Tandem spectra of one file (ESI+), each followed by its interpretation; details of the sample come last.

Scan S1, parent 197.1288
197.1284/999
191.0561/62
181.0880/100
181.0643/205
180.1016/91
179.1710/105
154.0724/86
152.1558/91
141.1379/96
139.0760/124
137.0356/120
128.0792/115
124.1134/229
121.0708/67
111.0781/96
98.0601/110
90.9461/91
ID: Tentative composition C10H17N2O2+. Retention time: 3.7 min.

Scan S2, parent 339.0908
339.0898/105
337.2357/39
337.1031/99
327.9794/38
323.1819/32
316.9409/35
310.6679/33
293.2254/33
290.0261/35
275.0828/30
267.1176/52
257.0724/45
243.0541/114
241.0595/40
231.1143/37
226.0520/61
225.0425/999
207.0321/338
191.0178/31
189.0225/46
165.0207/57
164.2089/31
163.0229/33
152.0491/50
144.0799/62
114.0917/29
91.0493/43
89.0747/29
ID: Likely siloxane background ion. Retention time: 3.8 min.

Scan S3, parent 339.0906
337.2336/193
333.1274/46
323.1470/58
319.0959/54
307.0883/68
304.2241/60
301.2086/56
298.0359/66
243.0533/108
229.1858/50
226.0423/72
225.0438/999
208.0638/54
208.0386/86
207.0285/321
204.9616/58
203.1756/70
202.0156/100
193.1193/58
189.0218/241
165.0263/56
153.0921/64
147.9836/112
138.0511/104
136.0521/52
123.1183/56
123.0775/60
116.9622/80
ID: Likely siloxane background ion. A better scan would help confirm this. Retention time: 3.8 min.

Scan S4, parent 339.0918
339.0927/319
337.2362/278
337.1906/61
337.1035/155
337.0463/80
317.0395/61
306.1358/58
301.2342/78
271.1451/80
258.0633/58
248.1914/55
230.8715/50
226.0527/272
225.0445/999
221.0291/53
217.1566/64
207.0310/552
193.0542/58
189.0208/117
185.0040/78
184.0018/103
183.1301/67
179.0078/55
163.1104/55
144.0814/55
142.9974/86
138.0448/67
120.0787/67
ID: Likely siloxane background ion. A better scan would help confirm this. Retention time: 3.8 min.

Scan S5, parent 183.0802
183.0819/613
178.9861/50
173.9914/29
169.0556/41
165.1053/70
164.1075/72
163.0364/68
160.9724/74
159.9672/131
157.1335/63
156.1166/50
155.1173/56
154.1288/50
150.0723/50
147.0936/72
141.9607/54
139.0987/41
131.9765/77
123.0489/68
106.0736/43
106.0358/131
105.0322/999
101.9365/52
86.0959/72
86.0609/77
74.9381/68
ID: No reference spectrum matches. Ranked ion formulas (unconfirmed): C13H11O+, score 0.38. Losses from the precursor: C6H6 to 105.0322. Fragments with one fitting formula: 86.0959 C5H12N+. Retention time: 3.8 min.

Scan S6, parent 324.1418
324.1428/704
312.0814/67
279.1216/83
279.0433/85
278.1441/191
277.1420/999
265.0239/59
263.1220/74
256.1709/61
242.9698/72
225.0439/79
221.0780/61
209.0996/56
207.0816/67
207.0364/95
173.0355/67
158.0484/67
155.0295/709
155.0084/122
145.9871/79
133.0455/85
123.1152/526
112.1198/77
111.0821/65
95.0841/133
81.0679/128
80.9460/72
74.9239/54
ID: The ion is C14H23NNaO6+. A better scan would help confirm this. Retention time: 4.0 min.

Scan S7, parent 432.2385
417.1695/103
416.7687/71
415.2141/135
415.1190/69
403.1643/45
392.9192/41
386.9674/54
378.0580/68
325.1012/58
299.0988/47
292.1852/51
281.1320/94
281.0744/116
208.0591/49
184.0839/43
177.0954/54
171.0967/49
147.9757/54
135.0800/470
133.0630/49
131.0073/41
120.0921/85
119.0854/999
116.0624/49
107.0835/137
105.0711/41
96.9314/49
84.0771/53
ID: The ion is C24H34NO6+. A better scan would help confirm this. Retention time: 4.0 min.
Peaks:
- 208.0591: C10H10NO4+
- 135.0800: C9H11O+
- 119.0854: C9H11+

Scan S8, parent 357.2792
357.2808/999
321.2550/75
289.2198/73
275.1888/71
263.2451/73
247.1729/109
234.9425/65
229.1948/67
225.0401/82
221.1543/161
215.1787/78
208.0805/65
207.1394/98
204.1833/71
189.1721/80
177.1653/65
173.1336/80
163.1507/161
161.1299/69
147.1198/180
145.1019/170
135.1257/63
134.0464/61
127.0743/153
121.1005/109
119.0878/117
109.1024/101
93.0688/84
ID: Tentative composition C24H37O2+. Retention time: 4.1 min.

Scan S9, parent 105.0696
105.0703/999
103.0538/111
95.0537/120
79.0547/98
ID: The ion is C8H9+. Retention time: 4.3 min.

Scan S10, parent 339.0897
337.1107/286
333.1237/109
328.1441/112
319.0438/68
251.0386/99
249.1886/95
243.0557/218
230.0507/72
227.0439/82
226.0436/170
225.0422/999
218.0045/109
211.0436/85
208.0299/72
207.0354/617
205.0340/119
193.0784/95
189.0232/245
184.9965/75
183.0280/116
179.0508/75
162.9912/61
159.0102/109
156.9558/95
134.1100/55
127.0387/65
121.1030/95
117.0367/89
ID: Likely siloxane background ion. A better scan would help confirm this. Retention time: 4.3 min.

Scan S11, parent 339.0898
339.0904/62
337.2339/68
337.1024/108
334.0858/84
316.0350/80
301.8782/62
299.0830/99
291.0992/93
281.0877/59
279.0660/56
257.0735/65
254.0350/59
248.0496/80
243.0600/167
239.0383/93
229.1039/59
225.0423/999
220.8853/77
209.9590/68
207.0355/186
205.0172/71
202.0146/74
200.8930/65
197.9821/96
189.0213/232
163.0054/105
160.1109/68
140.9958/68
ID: Likely siloxane background ion. A better scan would help confirm this. Retention time: 4.3 min.

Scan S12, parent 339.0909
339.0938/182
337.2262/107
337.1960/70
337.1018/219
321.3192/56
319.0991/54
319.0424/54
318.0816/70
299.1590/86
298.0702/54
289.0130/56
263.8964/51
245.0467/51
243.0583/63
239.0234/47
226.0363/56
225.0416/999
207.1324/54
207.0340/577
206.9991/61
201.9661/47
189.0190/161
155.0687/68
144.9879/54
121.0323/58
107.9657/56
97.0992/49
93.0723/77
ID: Likely siloxane background ion. Retention time: 4.3 min.

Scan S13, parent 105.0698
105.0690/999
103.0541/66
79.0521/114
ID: The ion is C8H9+. A better scan would help confirm this. Retention time: 4.4 min.

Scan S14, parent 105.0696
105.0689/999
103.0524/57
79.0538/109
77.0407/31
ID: Likely formula C8H10O ([M+H-H2O]+, ion C8H9+). A better scan would help confirm this. Retention time: 4.4 min.
Peaks:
- 105.0689: C8H9+ (precursor)
- 79.0538: C6H7+ (loss of C2H2)
Ranked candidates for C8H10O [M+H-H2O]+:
- 2-Phenylethanol, OCCc1ccccc1 (0.33)
- 1-Phenylethanol, CC(O)c1ccccc1 (0.06)
- 4-Methylbenzyl alcohol, Cc1ccc(CO)cc1 (0.03)
- none of these (0.58)

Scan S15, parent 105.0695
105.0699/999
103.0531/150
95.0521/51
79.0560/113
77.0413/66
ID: The ion is C8H9+. A better scan would help confirm this. Retention time: 4.4 min.

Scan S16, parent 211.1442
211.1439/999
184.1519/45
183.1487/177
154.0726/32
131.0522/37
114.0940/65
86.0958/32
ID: [M+H]+ of C11H18N2O2; a weak lead is Cyclo(proline-leucine), CC(C)CC1NC(=O)C2CCCN2C1=O or something close to it. Likely class: Carboxylic acids and derivatives. Retention time: 4.6 min.
Peaks:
- 211.1439: C11H19N2O2+ (precursor)
- 183.1487: C10H19N2O+ (loss of CO)
- 154.0726: C7H10N2O2+•
- 86.0958: C5H12N+ (loss of C6H7NO2)
Ranked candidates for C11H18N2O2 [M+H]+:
- Cyclo(proline-leucine), CC(C)CC1NC(=O)C2CCCN2C1=O (0.61)
- CCCCC1NC(=O)C2CCCN2C1=O (0.07)
- none of these (0.32)

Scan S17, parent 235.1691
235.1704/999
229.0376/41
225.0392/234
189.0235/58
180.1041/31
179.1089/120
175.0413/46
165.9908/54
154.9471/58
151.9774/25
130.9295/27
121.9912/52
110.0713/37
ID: Tentative composition C15H23O2+. A better scan would help confirm this. Retention time: 4.6 min.

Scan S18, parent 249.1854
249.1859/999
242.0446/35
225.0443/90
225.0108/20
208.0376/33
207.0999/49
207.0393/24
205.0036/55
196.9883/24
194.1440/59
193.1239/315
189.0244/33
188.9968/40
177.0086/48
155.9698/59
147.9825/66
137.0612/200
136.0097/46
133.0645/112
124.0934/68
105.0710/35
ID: Tentative composition C16H25O2+. Retention time: 4.7 min.

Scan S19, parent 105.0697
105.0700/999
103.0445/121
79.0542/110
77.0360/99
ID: Tentative composition C8H9+. Retention time: 4.7 min.

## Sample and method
Source given for the study: Homo sapiens
Acquired on: maXis
Material: culture supernatant
Medium: reinforced clostridial medium
Method: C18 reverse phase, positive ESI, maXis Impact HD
Extract: SPE, 100% methanol elution
Strain: Peptostreptococcus sp. CC14N
Setting: anaerobic
Dataset: HMP cultures full set
